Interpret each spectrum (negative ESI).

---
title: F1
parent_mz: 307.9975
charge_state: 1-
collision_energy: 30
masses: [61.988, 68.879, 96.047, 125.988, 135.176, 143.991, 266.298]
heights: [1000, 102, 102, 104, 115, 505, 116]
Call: Reads as salt cluster ion (C6H9NO9Na3-). Confidence 0.95. Observed at 24.9 min.

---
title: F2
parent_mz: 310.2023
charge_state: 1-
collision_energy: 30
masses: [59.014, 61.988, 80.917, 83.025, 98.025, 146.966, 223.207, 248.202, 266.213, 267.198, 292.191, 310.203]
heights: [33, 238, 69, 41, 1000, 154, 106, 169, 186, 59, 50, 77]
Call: Precursor loses CO2 to 266.213. Assigned ions: 292.191 C17H26NO3-, 267.198 C16H27O3-, 266.213 C16H28NO2-, 248.202 C16H26NO-, 223.207 C15H27O-, 98.025 C4H4NO2-. Best ion formula, uncertain: C17H28NO4-. Confidence 0.86. Observed at 24.9 min.

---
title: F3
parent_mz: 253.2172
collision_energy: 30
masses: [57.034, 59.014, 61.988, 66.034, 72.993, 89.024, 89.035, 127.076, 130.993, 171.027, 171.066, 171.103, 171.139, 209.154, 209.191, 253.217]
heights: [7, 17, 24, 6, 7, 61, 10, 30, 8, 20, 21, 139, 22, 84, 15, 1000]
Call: Ion formula C16H29O2-; adduct and structure open. Observed at 24.9 min.

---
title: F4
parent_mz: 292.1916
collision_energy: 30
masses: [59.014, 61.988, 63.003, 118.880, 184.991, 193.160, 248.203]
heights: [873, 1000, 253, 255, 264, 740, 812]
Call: Precursor loses CO2 to 248.203. Best ion formula, uncertain: C17H26NO3-. This ion alone may not settle the call. Confidence 0.82. The spectrum may be mixed. Observed at 24.9 min.

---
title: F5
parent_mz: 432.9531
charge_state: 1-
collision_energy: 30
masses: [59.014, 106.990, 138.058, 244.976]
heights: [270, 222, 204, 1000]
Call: Reads as inorganic or metal-containing ion. A better scan would help confirm this. Confidence 0.78. Observed at 24.9 min.

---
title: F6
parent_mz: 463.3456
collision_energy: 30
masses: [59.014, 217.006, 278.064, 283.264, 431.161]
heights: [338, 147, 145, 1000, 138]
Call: Candidate ion formulas, none certain: C25H51O5S- (score 0.17, explains 58%). Observed at 24.9 min.

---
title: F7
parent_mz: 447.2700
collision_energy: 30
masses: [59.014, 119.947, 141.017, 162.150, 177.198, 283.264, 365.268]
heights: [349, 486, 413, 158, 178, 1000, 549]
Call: Unknown. Observed at 24.9 min.

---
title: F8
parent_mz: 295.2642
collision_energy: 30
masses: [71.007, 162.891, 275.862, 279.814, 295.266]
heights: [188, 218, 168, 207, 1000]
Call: Best ion formula, uncertain: C19H35O2-. A better scan would help confirm this. Observed at 24.9 min.

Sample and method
Species: Caenorhabditis elegans
Acquired on: Thermo Orbitrap ID-X Tribrid
Study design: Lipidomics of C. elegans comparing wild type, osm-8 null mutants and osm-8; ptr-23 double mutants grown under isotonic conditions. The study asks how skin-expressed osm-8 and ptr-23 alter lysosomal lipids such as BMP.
Sample metadata: genotype: wild type; medium: NGM plates with OP50, 51 mM NaCl; material: whole worms (day 1 adults); time: day 1 adult; method: negative mode lipidomics, C18
Study: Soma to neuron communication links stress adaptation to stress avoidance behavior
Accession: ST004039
